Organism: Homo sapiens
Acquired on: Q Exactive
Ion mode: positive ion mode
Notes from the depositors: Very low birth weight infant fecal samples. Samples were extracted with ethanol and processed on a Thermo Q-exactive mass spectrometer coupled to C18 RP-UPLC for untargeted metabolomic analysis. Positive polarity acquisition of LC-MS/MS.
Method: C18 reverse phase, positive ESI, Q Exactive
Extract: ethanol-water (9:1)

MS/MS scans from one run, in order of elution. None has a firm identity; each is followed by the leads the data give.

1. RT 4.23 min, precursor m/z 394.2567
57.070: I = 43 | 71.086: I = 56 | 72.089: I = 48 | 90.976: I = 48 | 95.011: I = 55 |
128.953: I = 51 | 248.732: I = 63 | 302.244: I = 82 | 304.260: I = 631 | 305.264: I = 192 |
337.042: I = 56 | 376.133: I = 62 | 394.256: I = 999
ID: Fragments with one fitting formula: 71.086 C5H11+, 57.070 C4H9+. No confident formula. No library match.

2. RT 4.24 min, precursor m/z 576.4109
57.070: I = 447 (C4H9+) | 87.044: I = 131 (C4H7O2+) | 89.060: I = 999 (C4H9O2+) | 90.063: I = 47 | 121.065: I = 268 (C8H9O+) |
133.086: I = 665 (C6H13O3+) | 147.081: I = 99 (C10H11O+) | 165.091: I = 182 (C10H13O2+) | 177.112: I = 135 (C8H17O4+) | 209.117: I = 71 (C12H17O3+) |
233.190: I = 224 (C16H25O+) | 277.216: I = 356 (C18H29O2+) | 447.258: I = 78 (C22H39O9+) | 559.384: I = 68 (C30H55O9+)
ID: Tentatively Anapoe-X-114, CC(C)(C)CC(C)(C)c1ccc(OCCOCCOCCOCCOCCOCCOCCOCCO)cc1 (C30H54O9, [M+NH4]+).
Ranked candidates for C30H54O9 [M+NH4]+: Anapoe-X-114, CC(C)(C)CC(C)(C)c1ccc(OCCOCCOCCOCCOCCOCCOCCOCCO)cc1: 0.53; CCCCCCCCc1ccc(OCCOCCOCCOCCOCCOCCOCCOCCO)cc1: 0.11; something else: 0.36

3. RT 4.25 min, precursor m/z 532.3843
57.070: I = 526 (C4H9+ from *C(C)(C)C) | 87.044: I = 120 (C4H7O2+) | 89.060: I = 999 | 121.065: I = 310 (C8H9O+) | 133.086: I = 690 |
147.081: I = 121 (C10H11O+) | 165.091: I = 238 (C10H13O2+) | 177.113: I = 144 | 209.117: I = 111 (C12H17O3+) | 233.190: I = 255 (C16H25O+ from *CCOc1ccc(C(C)(C)CC(C)(C)C)cc1) |
277.216: I = 306 (C18H29O2+ from *CCOCCOc1ccc(C(C)(C)CC(C)(C)C)cc1) | 278.219: I = 66 | 403.232: I = 206 (C20H35O8+ from *c1ccc(OCCOCCOCCOCCOCCOCCOCCO)cc1) | 515.359: I = 159 (C28H51O8+)
ID: Likely CC(C)(C)CC(C)(C)c1ccc(OCCOCCOCCOCCOCCOCCOCCO)cc1 (C28H50O8, [M+NH4]+). Likely class: Benzene and substituted derivatives.
Ranked candidates for C28H50O8 [M+NH4]+: CC(C)(C)CC(C)(C)c1ccc(OCCOCCOCCOCCOCCOCCOCCO)cc1: 0.77; something else: 0.23

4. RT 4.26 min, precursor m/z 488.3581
57.070: I = 477 (C4H9+ from *C(C)(C)C) | 87.044: I = 85 (C4H7O2+) | 89.060: I = 999 | 121.065: I = 542 (C8H9O+) | 133.086: I = 638 |
147.081: I = 167 (C10H11O+) | 165.091: I = 393 (C10H13O2+) | 177.112: I = 149 | 209.117: I = 101 (C12H17O3+) | 233.190: I = 195 (C16H25O+ from *CCOc1ccc(C(C)(C)CC(C)(C)C)cc1) |
277.216: I = 273 | 359.207: I = 522 (C18H31O7+ from *c1ccc(OCCOCCOCCOCCOCCOCCO)cc1) | 360.210: I = 92 | 471.333: I = 237 (C26H47O7+)
ID: Likely CC(C)(C)CC(C)(C)c1ccc(OCCOCCOCCOCCOCCOCCO)cc1 (C26H46O7, [M+NH4]+). Likely class: Benzene and substituted derivatives.
Ranked candidates for C26H46O7 [M+NH4]+: CC(C)(C)CC(C)(C)c1ccc(OCCOCCOCCOCCOCCOCCO)cc1: 0.78; something else: 0.22

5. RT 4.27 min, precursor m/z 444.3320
57.070: I = 639 (C4H9+ from *C(C)(C)C) | 89.060: I = 899 | 121.065: I = 751 (C8H9O+) | 122.068: I = 88 | 133.086: I = 622 |
165.091: I = 481 (C10H13O2+) | 177.112: I = 95 | 209.117: I = 270 (C12H17O3+) | 233.190: I = 182 (C16H25O+ from *CCOc1ccc(C(C)(C)CC(C)(C)C)cc1) | 277.216: I = 215 |
315.180: I = 999 (C16H27O6+ from *c1ccc(OCCOCCOCCOCCOCCO)cc1) | 316.184: I = 195 | 427.305: I = 295 (C24H43O6+) | 428.309: I = 99
ID: Likely CC(C)(C)CC(C)(C)c1ccc(OCCOCCOCCOCCOCCO)cc1 (C24H42O6, [M+NH4]+). Likely class: Benzene and substituted derivatives.
Ranked candidates for C24H42O6 [M+NH4]+: CC(C)(C)CC(C)(C)c1ccc(OCCOCCOCCOCCOCCO)cc1: 0.76; something else: 0.24

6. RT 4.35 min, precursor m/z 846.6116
57.034: I = 72 (C3H5O+) | 59.050: I = 999 (C3H7O+) | 97.064: I = 53 (C6H9O+) | 102.070: I = 48 | 115.075: I = 353 (C6H11O2+) |
117.091: I = 391 (C6H13O2+) | 217.941: I = 66 (CNO12+) | 260.002: I = 59 | 449.254: I = 53 (C25H37O7+) | 547.117: I = 53 |
566.685: I = 70 | 770.945: I = 56
ID: Ion formula probably C42H88NO15+.
Ranked candidates for C42H84O15 [M+NH4]+: CC(O)COC(C)COC(C)COC(C)COC(C)COC(C)COC(C)COC(C)COC(C)COC(C)COC(C)COC(C)COC(C)COCC1CO1 (in silico): 0.07; CC(CO)OCC(C)OCC(C)OCC(C)OCC(C)OCC(C)OCC(C)OCC(C)OCC(C)OCC(C)OCC(C)OCC(C)OCC(C)OCC1CO1 (in silico): 0.03; something else: 0.90

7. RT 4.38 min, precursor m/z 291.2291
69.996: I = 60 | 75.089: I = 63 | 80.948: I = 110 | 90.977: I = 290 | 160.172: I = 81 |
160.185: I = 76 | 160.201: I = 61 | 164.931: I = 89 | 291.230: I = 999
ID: The ion is C17H32NaO2+. Another ion of the same compound would help confirm this.

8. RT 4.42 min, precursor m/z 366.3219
57.070: I = 219 (C4H9+) | 71.086: I = 170 (C5H11+) | 85.101: I = 175 (C6H13+) | 89.060: I = 999 | 90.977: I = 50 |
107.070: I = 76 (C4H11O3+) | 133.086: I = 417 | 151.096: I = 87 (C6H15O4+) | 177.112: I = 92 | 195.123: I = 663 (C8H19O5+) |
196.126: I = 61 | 349.296: I = 211 (C19H41O5+) | 350.299: I = 61
ID: Tentatively 2-[2-[2-(2-undecoxyethoxy)ethoxy]ethoxy]ethanol, CCCCCCCCCCCOCCOCCOCCOCCO or a related isomer (C19H40O5, [M+NH4]+). Likely class: Organooxygen compounds.
Ranked candidates for C19H40O5 [M+NH4]+: 2-[2-[2-(2-undecoxyethoxy)ethoxy]ethoxy]ethanol, CCCCCCCCCCCOCCOCCOCCOCCO: 0.42; something else: 0.58

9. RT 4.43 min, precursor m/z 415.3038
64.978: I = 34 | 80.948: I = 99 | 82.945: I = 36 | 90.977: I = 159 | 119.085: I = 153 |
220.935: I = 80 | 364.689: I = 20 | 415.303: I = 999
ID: The ion is C21H44NaO6+. Another ion of the same compound would help confirm this.

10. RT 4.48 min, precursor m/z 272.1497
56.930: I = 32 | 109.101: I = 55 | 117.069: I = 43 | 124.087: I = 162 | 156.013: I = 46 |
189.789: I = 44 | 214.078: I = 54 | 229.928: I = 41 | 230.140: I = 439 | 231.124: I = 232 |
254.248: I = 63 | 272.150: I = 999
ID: Neutral losses: C2H2O to 230.140. Fragments with one fitting formula: 109.101 C8H13+. No confident formula. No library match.

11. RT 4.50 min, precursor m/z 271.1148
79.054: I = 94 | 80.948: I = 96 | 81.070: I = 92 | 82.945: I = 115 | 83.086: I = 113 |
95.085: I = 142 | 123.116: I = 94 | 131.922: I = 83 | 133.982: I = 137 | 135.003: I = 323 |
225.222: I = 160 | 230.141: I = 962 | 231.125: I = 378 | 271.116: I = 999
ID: Fragments with one fitting formula: 95.085 C7H11+, 83.086 C6H11+, 81.070 C6H9+, 79.054 C6H7+. No confident formula. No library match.

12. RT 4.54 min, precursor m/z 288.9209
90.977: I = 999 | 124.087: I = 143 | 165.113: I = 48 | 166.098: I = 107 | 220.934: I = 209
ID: Reads as inorganic or metal-containing ion.

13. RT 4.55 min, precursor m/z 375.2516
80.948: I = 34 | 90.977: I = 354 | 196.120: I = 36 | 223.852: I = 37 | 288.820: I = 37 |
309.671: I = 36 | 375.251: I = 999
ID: The ion is C21H36NaO4+. Another ion of the same compound would help confirm this.

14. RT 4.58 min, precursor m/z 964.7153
57.034: I = 41 (C3H5O+) | 59.050: I = 999 (C3H7O+) | 60.053: I = 52 | 117.091: I = 408 (C6H13O2+) | 175.133: I = 137 (C9H19O3+) |
541.665: I = 51 | 641.313: I = 48 | 673.901: I = 43 | 693.379: I = 55 | 696.586: I = 48
ID: Likely CC(O)COC(C)COC(C)COC(C)COC(C)COC(C)COC(C)COC(C)COC(C)COC(C)COC(C)COC(C)COC(C)COC(C)COC(C)COC(C)CO (C48H98O17, [M+NH4]+). Likely class: Organooxygen compounds.
Ranked candidates for C48H98O17 [M+NH4]+: CC(O)COC(C)COC(C)COC(C)COC(C)COC(C)COC(C)COC(C)COC(C)COC(C)COC(C)COC(C)COC(C)COC(C)COC(C)COC(C)CO: 0.72; something else: 0.28

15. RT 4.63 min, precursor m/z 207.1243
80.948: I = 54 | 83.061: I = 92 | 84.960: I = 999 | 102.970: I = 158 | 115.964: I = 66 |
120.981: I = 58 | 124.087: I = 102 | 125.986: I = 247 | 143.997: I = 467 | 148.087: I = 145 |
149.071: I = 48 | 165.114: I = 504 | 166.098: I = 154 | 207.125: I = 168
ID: The ion is C10H15N4O+. This scan alone may not settle the call. Much of the strong signal is not assigned to this ion.

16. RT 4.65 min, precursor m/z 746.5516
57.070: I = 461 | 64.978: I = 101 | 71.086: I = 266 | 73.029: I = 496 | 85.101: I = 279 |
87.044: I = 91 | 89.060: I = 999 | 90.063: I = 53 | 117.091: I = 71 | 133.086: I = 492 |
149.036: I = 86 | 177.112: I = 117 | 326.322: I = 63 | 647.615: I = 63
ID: Fragments with one fitting formula: 89.060 C4H9O2+, 87.044 C4H7O2+, 85.101 C6H13+, 73.029 C3H5O2+, 71.086 C5H11+, 57.070 C4H9+. Often a marker: 89.060 (polyethylene glycol unit); isomers are possible. No confident formula. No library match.

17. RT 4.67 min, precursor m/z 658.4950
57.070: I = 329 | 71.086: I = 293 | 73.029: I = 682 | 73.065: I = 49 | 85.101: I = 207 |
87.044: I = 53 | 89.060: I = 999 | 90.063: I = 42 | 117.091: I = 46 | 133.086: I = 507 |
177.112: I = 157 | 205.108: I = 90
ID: Fragments with one fitting formula: 89.060 C4H9O2+, 87.044 C4H7O2+, 85.101 C6H13+, 73.029 C3H5O2+, 71.086 C5H11+, 57.070 C4H9+. Often a marker: 89.060 (polyethylene glycol unit); isomers are possible. No confident formula. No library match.

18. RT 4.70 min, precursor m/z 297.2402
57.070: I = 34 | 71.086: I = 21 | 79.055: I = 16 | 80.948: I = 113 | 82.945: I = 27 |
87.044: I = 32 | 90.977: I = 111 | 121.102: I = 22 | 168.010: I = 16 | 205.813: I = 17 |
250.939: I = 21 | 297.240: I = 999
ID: Fragments with one fitting formula: 87.044 C4H7O2+, 79.055 C6H7+, 71.086 C5H11+, 57.070 C4H9+. No confident formula. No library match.

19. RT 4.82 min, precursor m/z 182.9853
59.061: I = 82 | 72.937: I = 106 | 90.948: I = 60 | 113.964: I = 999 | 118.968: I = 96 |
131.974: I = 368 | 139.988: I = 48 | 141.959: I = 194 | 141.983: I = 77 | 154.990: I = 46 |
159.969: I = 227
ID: Reads as inorganic or metal-containing ion.

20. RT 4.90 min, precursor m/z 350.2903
57.070: I = 251 (C4H9+) | 71.086: I = 246 (C5H11+) | 73.029: I = 582 (C3H5O2+) | 85.101: I = 197 (C6H13+) | 89.060: I = 922 |
90.977: I = 81 | 107.070: I = 56 (C4H11O3+) | 133.086: I = 132 | 151.097: I = 999 (C6H15O4+) | 179.092: I = 101 (C7H15O5+)
ID: Ion C18H40NO5+, likely [M+NH4]+ of C18H36O5; structure open.
Ranked candidates for C18H36O5 [M+NH4]+: CCCCCCCCCCCOCCOCCOCCOC=O (in silico): 0.19; something else: 0.81

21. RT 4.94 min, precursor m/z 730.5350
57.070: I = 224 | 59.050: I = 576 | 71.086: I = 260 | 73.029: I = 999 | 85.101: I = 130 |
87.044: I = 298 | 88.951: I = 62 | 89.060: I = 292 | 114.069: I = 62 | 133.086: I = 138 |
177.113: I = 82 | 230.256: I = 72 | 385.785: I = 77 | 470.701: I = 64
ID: Fragments with one fitting formula: 89.060 C4H9O2+, 87.044 C4H7O2+, 85.101 C6H13+, 73.029 C3H5O2+, 71.086 C5H11+, 59.050 C3H7O+, 57.070 C4H9+. Often a marker: 89.060 (polyethylene glycol unit); isomers are possible. Candidate ion formulas, none certain: C40H77NO8P+ 0.30. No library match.

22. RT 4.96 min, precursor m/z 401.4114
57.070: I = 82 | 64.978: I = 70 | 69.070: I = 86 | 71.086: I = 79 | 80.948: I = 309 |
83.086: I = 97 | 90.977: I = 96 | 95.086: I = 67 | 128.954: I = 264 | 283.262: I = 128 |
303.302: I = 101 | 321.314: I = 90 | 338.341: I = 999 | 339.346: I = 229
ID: Fragments with one fitting formula: 95.086 C7H11+, 83.086 C6H11+, 71.086 C5H11+, 69.070 C5H9+, 57.070 C4H9+. No confident formula. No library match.

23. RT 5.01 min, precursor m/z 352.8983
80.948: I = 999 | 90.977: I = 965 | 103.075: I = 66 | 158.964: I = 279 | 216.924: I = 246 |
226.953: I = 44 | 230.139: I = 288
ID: Reads as inorganic or metal-containing ion.

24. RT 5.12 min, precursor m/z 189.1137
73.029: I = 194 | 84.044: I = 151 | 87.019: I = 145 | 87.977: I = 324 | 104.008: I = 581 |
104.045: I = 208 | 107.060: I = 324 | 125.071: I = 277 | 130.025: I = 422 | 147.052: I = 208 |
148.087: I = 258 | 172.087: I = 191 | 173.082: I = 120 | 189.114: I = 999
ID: The ion is C9H17O4+. May be an in-source fragment.

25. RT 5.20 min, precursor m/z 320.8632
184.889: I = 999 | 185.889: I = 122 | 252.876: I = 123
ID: Reads as inorganic or metal-containing ion.

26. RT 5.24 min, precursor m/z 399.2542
55.055: I = 281 (C4H7+) | 57.070: I = 999 (C4H9+ from *CCCC) | 71.086: I = 283 (C5H11+) | 73.029: I = 106 (C3H5O2+) | 80.948: I = 303 |
83.086: I = 134 (C6H11+) | 90.977: I = 125 | 101.097: I = 194 (C6H13O+ from *CCOCCCC) | 129.055: I = 152 (C6H9O3+) | 162.998: I = 282 |
184.890: I = 403 | 199.073: I = 767 (C6H16O5P+) | 299.162: I = 300 (C12H28O6P+ from *OP(=O)(OCCOCCCC)OCCOCCCC) | 311.294: I = 336
ID: Likely Tri(butoxyethyl)phosphate, CCCCOCCOP(=O)(OCCOCCCC)OCCOCCCC (C18H39O7P, [M+H]+). This scan alone may not settle the call.
Ranked candidates for C18H39O7P [M+H]+: Tri(butoxyethyl)phosphate, CCCCOCCOP(=O)(OCCOCCCC)OCCOCCCC: 0.75; something else: 0.25

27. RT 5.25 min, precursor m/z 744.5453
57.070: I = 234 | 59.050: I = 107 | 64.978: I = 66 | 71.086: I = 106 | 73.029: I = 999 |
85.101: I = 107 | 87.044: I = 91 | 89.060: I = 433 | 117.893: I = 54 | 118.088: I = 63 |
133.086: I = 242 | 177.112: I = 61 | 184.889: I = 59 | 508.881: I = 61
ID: Fragments with one fitting formula: 89.060 C4H9O2+, 87.044 C4H7O2+, 85.101 C6H13+, 73.029 C3H5O2+, 71.086 C5H11+, 59.050 C3H7O+, 57.070 C4H9+. Often a marker: 89.060 (polyethylene glycol unit); isomers are possible. No confident formula. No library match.

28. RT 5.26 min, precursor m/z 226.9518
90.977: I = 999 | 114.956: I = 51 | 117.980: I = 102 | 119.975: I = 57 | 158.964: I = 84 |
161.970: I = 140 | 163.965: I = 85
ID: Reads as inorganic or metal-containing ion.

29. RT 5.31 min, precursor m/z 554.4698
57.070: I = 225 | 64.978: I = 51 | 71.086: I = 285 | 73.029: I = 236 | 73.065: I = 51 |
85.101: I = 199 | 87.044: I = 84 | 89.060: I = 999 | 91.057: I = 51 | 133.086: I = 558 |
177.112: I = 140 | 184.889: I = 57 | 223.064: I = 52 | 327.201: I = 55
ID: Fragments with one fitting formula: 89.060 C4H9O2+, 87.044 C4H7O2+, 85.101 C6H13+, 73.029 C3H5O2+, 71.086 C5H11+, 57.070 C4H9+. Often a marker: 89.060 (polyethylene glycol unit); isomers are possible. No confident formula. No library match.
